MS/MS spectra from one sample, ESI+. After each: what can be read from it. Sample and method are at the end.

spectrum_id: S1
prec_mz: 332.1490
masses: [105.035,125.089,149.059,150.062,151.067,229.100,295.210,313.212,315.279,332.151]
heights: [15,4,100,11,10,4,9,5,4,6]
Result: Best ion formula, uncertain: C18H22NO5+. It comes off at 5.9 min.
Peak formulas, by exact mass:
- 105.035 C7H5O+
- 149.059 C9H9O2+
- 332.151 precursor

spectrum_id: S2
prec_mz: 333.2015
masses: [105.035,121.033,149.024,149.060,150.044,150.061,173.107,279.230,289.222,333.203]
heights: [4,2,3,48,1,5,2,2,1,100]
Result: Best ion formula, uncertain: C20H29O4+. This scan alone may not settle the call. It comes off at 5.6 min.
Peak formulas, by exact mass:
- 105.035 C7H5O+
- 149.024 C8H5O3+
- 149.060 C9H9O2+
- 333.203 precursor

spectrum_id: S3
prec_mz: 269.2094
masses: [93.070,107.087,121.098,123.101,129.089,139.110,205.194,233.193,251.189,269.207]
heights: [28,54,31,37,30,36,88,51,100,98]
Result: Neutral losses: CH2O2 + H2O to 205.194. By mass alone: 93.070 C7H9+. It comes off at 5.8 min.

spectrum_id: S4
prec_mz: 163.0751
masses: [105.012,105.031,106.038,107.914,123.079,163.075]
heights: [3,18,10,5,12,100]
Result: Best ion formula, uncertain: C10H11O2+. Possibly formed in the source. It comes off at 5.7 min.

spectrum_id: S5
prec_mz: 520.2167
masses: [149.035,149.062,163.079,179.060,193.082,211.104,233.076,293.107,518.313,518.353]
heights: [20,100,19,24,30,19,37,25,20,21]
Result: Composition C26H34NO10+; not identified further. This scan alone may not settle the call. It comes off at 5.6 min.

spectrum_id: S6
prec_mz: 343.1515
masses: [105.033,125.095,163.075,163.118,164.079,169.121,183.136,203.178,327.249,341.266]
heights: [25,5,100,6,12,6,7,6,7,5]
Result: Likely Di(propylene glycol) dibenzoate, CC(COCC(C)OC(=O)c1ccccc1)OC(=O)c1ccccc1 or a close isomer (C20H22O5, [M+H]+). It comes off at 5.6 min.
Chance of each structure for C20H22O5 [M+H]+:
- Di(propylene glycol) dibenzoate, CC(COCC(C)OC(=O)c1ccccc1)OC(=O)c1ccccc1 (0.46)
- 2-(2-benzoyloxypropoxy)propyl benzoate, CC(COC(=O)c1ccccc1)OCC(C)OC(=O)c1ccccc1 (0.08)
- 3-(3-benzoyloxypropoxy)propyl benzoate, O=C(OCCCOCCCOC(=O)c1ccccc1)c1ccccc1 (0.05)
- something else (0.41)
Peak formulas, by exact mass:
- 105.033 C7H5O+
- 125.095 C8H13O+
- 163.075 C10H11O2+
- 169.121 C10H17O2+

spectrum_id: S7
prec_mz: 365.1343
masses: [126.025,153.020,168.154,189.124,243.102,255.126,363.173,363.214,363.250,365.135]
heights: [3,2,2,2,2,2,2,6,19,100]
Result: Composition C20H22NaO5+; not identified further. Another ion of the same compound would help confirm this. It comes off at 5.9 min.

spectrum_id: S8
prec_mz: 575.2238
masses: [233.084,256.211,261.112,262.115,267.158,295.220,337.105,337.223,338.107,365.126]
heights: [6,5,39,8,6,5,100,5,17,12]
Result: Likely formula C31H36O9 ([M+Na]+, ion C31H36NaO9+). This scan alone may not settle the call. It comes off at 5.7 min.
Peak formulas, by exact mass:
- 365.126 C18H21O8+

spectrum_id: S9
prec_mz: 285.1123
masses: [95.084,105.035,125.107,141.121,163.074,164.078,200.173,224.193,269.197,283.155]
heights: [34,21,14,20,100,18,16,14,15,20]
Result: Likely formula C17H16O4 ([M+H]+, ion C17H17O4+). Much of the strong signal is not assigned to this ion. It comes off at 5.9 min.

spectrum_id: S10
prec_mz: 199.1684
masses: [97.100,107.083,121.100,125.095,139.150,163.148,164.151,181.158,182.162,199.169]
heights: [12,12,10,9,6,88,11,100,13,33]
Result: Likely gamma-Dodecalactone, CCCCCCCCC1CCC(=O)O1 or a close isomer (C12H22O2, [M+H]+). Class: Lactones. It comes off at 5.9 min.
Chance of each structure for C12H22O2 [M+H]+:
- 5-Dodecanolide, CCCCCCCC1CCCC(=O)O1 (0.30)
- gamma-Dodecalactone, CCCCCCCCC1CCC(=O)O1 (0.09)
- 7-Hexyloxepan-2-one, CCCCCCC1CCCCC(=O)O1 (0.09)
- something else (0.52)
Peak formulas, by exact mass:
- 97.100 C7H13+
- 121.100 C9H13+ (C3H10O2 lost)
- 125.095 C8H13O+ (C4H10O lost)
- 163.148 C12H19+ (2 H2O lost)
- 181.158 C12H21O+ (H2O lost)
- 199.169 precursor

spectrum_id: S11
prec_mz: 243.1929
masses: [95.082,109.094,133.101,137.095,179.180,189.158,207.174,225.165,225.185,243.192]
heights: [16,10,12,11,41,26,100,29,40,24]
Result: Best ion formula, uncertain: C14H27O3+. It comes off at 5.6 min.
Chance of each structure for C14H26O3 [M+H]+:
- 6-Ketomyristic acid, CCCCCCCCC(=O)CCCCC(=O)O (0.12)
- 3-(4-hydroxybutyl)-6-pentyloxan-2-one, CCCCCC1CCC(CCCCO)C(=O)O1 (0.06)
- 3-decyl-5-hydroxyoxolan-2-one, CCCCCCCCCCC1CC(O)OC1=O (0.04)
- something else (0.78)
Peak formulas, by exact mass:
- 133.101 C10H13+
- 179.180 C13H23+ (CH2O2 + H2O lost)
- 207.174 C14H23O+ (2 H2O lost)
- 225.185 C14H25O2+ (H2O lost)

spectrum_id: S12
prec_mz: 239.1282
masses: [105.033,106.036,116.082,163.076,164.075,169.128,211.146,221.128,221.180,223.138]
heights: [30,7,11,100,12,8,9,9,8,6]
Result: Likely formula C13H18O4 ([M+H]+, ion C13H19O4+). Class: Benzene and substituted derivatives. This scan alone may not settle the call. It comes off at 5.7 min.
Chance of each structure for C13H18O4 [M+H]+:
- 1-(2-hydroxypropoxy)propan-2-yl benzoate, CC(O)COCC(C)OC(=O)c1ccccc1 (0.17)
- 1-(1-hydroxypropan-2-yloxy)propan-2-yl benzoate, CC(CO)OCC(C)OC(=O)c1ccccc1 (0.08)
- 2-(2-hydroxypropoxy)propyl benzoate, CC(O)COC(C)COC(=O)c1ccccc1 (0.08)
- 3-(3-hydroxypropoxy)propyl benzoate, O=C(OCCCOCCCO)c1ccccc1 (0.05)
- 2-(1-hydroxypropan-2-yloxy)propyl benzoate, CC(CO)OC(C)COC(=O)c1ccccc1 (0.04)
- something else (0.58)
Peak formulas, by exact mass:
- 105.033 C7H5O+
- 163.076 C10H11O2+ (C3H8O2 lost)

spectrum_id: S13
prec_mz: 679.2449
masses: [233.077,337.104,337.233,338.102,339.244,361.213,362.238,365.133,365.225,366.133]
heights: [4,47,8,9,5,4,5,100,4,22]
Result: Best ion formula, uncertain: C38H40NaO10+. Another ion of the same compound would help confirm this. It comes off at 5.6 min.
Peak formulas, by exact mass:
- 233.077 C11H14NaO4+

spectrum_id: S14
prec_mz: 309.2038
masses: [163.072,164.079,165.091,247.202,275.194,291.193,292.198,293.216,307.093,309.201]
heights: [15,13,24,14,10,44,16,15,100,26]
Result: Best ion formula, uncertain: C18H29O4+. This scan alone may not settle the call. Much of the strong signal is not assigned to this ion. It comes off at 5.8 min.

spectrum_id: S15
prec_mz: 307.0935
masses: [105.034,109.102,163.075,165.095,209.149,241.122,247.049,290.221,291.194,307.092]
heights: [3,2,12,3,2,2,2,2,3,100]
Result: Best ion formula, uncertain: C17H16NaO4+. It comes off at 5.8 min.

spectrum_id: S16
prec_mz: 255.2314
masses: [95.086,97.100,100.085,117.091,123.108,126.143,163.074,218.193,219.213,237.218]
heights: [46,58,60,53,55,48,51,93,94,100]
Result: Best ion formula, uncertain: C16H31O2+. Much of the strong signal is not assigned to this ion. It comes off at 5.7 min.

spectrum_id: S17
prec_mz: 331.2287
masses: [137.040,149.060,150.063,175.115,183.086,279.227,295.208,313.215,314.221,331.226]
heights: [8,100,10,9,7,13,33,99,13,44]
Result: Best ion formula, uncertain: C21H31O3+. It comes off at 5.9 min.
Chance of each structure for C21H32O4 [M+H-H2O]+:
- Alfadolone, CC12CC(=O)C3C(CCC4CC(O)CCC43C)C1CCC2C(=O)CO (0.10)
- CC(=O)C1(O)CCC2C3CCC4CC(O)CCC4(C)C3C(=O)CC21C (0.04)
- something else (0.86)
Peak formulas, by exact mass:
- 149.060 C9H9O2+
- 295.208 C21H27O+ (2 H2O lost)
- 313.215 C21H29O2+ (H2O lost)
- 331.226 precursor

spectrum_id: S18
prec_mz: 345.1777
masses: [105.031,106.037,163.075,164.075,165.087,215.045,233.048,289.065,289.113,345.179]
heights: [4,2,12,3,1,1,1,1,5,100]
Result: Likely formula C19H24N2O4 ([M+H]+, ion C19H25N2O4+). This scan alone may not settle the call. It comes off at 5.8 min.
Peak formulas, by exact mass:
- 105.031 C2H5N2O3+
- 163.075 C10H11O2+
- 165.087 C5H13N2O4+
- 215.045 C11H7N2O3+
- 345.179 precursor

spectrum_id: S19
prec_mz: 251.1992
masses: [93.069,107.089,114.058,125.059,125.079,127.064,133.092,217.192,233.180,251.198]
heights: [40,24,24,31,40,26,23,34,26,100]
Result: Best ion formula, uncertain: C16H27O2+. This scan alone may not settle the call. Much of the strong signal is not assigned to this ion. It comes off at 5.8 min.

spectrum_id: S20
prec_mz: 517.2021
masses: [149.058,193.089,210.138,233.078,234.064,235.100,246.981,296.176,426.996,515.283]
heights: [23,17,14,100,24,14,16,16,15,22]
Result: Best ion formula, uncertain: C27H33O10+. This scan alone may not settle the call. Much of the strong signal is not assigned to this ion. It comes off at 5.8 min.

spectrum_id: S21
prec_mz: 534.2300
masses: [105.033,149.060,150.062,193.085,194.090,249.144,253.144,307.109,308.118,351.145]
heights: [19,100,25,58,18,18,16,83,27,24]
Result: Likely formula C27H32O10 ([M+NH4]+, ion C27H36NO10+). Class: Benzene and substituted derivatives. This scan alone may not settle the call. It comes off at 5.8 min.
Chance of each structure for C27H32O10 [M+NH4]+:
- O=C(CCCC(=O)OCCOCCOC(=O)c1ccccc1)OCCOCCOC(=O)c1ccccc1 (in silico) (0.16)
- something else (0.84)
Peak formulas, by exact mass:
- 105.033 C7H5O+
- 149.060 C9H9O2+
- 193.085 C11H13O3+
- 253.144 C14H21O4+
- 351.145 C18H23O7+

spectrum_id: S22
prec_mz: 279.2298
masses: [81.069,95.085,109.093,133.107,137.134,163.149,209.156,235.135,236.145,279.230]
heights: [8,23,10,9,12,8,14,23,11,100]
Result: Composition C18H31O2+; not identified further. This scan alone may not settle the call. It comes off at 5.8 min.

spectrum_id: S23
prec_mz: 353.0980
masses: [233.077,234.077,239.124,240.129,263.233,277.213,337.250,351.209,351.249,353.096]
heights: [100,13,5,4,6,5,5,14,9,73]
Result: Likely formula C18H18O6 ([M+Na]+, ion C18H18NaO6+). This scan alone may not settle the call. It comes off at 5.6 min.
Chance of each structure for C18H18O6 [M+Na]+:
- O=C(OCCOCCOC(=O)c1ccccc1O)c1ccccc1 (in silico) (0.18)
- something else (0.82)
Peak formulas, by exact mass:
- 233.077 C11H14NaO4+
- 353.096 precursor

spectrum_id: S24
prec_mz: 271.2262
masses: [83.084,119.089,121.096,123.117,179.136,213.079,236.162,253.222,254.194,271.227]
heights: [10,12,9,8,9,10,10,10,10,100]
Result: Best ion formula, uncertain: C16H31O3+. This scan alone may not settle the call. It comes off at 5.9 min.

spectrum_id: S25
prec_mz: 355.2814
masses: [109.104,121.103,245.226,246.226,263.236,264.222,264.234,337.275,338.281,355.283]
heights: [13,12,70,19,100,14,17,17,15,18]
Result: Probably MG 18:2, C21H38O4, as [M+H]+. It comes off at 5.8 min.
Peak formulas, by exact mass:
- 121.103 C9H13+
- 245.226 C18H29+
- 263.236 C18H31O+ (C3H8O3 lost)
- 337.275 C21H37O3+ (H2O lost)
- 355.283 precursor

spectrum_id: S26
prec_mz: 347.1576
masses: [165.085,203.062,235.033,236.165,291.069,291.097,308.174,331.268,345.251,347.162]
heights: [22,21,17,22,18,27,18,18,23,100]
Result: Best ion formula, uncertain: C14H29NaO6P+. Another ion of the same compound would help confirm this. It comes off at 5.9 min.

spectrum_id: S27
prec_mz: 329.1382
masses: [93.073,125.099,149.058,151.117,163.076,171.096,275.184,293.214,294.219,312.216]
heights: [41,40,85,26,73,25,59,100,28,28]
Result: Best ion formula, uncertain: C19H21O5+. This scan alone may not settle the call. Much of the strong signal is not assigned to this ion. It comes off at 5.8 min.

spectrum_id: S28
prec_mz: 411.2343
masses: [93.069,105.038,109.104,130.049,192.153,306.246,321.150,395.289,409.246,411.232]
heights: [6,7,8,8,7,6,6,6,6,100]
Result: Composition C20H36NaO7+; not identified further. Another ion of the same compound would help confirm this. It comes off at 5.5 min.

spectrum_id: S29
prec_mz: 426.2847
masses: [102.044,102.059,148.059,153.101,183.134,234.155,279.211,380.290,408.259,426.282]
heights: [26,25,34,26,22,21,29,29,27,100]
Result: Best ion formula, uncertain: C23H40NO6+. This scan alone may not settle the call. Much of the strong signal is not assigned to this ion. It comes off at 5.6 min.

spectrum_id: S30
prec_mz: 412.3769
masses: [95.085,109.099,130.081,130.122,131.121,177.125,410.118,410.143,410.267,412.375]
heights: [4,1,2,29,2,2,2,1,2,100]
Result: Best ion formula, uncertain: C25H50NO3+. It comes off at 5.7 min.
Peak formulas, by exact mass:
- 95.085 C7H11+
- 130.122 C7H16NO+
- 412.375 precursor

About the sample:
Organism: Homo sapiens
Mass spectrometer: maXis
Extract: 80% methanol
Clinical group: deceased
Method: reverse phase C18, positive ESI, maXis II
Material: skin swab
Treatment: decomposition of donor body outdoors
Title: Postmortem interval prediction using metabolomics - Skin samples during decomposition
